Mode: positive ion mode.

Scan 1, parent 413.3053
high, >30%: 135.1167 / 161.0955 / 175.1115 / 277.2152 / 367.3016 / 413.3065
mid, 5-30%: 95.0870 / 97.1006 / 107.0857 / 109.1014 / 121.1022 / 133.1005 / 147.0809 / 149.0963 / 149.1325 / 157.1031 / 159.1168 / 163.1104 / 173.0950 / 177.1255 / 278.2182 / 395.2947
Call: The ion is C27H41O3+. Likely class: Steroids and steroid derivatives. Estimated probability 1.00. It comes off at 8.0 min.
Ranked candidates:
  0.13 CC(CCCC(C)C1CCC2C3C=CC4=CC(=O)CCC4(C)C3CCC12C)C(=O)O as [M+H]+ (in silico)
  0.12 3beta-hydroxycholest-5-en-7-one-26-oate, CC(CCCC(C)C1CCC2C3C(=O)C=C4CC(O)CCC4(C)C3CCC12C)C(=O)O as [M+H-H2O]+
  0.75 not listed
Peak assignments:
  97.1006 C7H13+
  107.0857 C8H11+
  109.1014 C8H13+
  121.1022 C9H13+
  133.1005 C10H13+
  135.1167 C10H15+
  147.0809 C10H11O+
  149.0963 C10H13O+
  149.1325 C11H17+
  159.1168 C12H15+
  161.0955 C11H13O+
  175.1115 C12H15O+
  395.2947 C27H39O2+ (loss of H2O)
  413.3065 precursor

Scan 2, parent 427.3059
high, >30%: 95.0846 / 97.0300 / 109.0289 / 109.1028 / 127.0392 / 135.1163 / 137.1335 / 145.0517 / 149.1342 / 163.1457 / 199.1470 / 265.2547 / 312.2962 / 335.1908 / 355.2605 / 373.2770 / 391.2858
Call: Best ion formula, uncertain: C24H43O6+. It comes off at 7.8 min.

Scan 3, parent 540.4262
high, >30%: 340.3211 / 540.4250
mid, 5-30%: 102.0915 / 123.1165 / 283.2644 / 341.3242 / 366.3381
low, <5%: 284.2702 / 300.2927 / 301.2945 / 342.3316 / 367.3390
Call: Likely formula C31H57NO6 ([M+H]+, ion C31H58NO6+). Estimated probability 0.81. It comes off at 7.8 min.
Ranked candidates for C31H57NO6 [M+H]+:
  0.23 CCCCCCCCCCCCCCCC(=O)OCCN1C(C)(C)CC(OC(=O)CCC(=O)O)CC1(C)C (in silico)
  0.77 not listed
Peak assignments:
  102.0915 C5H12NO+
  123.1165 C9H15+
  283.2644 C18H35O2+
  340.3211 C21H42NO2+
  366.3381 C23H44NO2+ (loss of C8H14O4)
  540.4250 precursor

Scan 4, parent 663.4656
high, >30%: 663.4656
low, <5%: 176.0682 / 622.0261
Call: Best ion formula, uncertain: C33H68NaO11+. This ion alone may not settle the call. It comes off at 8.0 min.

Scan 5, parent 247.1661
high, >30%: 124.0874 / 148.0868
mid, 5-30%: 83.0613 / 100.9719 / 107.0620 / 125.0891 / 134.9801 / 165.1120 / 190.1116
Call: The ion is C12H19N6+. A better scan would help confirm this. Estimated probability 0.91. It comes off at 8.8 min.
Peak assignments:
  83.0613 C4H7N2+ (loss of C8H12N4)
  124.0874 C6H10N3+ (loss of C6H9N3)
  148.0868 C8H10N3+ (loss of C4H9N3)

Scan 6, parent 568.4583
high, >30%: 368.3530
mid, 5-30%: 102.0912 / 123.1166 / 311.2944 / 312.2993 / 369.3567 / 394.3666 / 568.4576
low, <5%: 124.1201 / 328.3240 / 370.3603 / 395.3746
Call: Likely formula C33H61NO6 ([M+H]+, ion C33H62NO6+). Estimated probability 0.85. It comes off at 8.4 min.
Ranked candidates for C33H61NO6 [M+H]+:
  0.21 CCCCCCCCCCCCCCCCCC(=O)OCCN1C(C)(C)CC(OC(=O)CCC(=O)O)CC1(C)C (in silico)
  0.79 not listed
Peak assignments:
  102.0912 C5H12NO+
  123.1166 C9H15+
  311.2944 C20H39O2+
  368.3530 C23H46NO2+
  568.4576 precursor

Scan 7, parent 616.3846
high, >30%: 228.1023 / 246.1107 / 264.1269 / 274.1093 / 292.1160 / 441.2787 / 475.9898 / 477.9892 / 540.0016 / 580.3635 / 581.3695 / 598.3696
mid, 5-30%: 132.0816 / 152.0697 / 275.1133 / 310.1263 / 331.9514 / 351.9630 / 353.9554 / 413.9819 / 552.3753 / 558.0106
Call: Best ion formula, uncertain: C35H54NO8+. Some main peaks are unassigned, so the spectrum may be mixed. It comes off at 7.6 min.

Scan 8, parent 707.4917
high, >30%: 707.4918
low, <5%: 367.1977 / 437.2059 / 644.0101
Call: Best ion formula, uncertain: C35H72NaO12+. This ion alone may not settle the call. It comes off at 8.0 min.

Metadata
Source: Homo sapiens
Mass spectrometer: maXis
Clinical group: HIV+, Lifetime MDD
Material: blood plasma
Mdd onset: Before HIV
Title: HNRC Plasma Samples - HIV+ and Control Patients - U19
Repository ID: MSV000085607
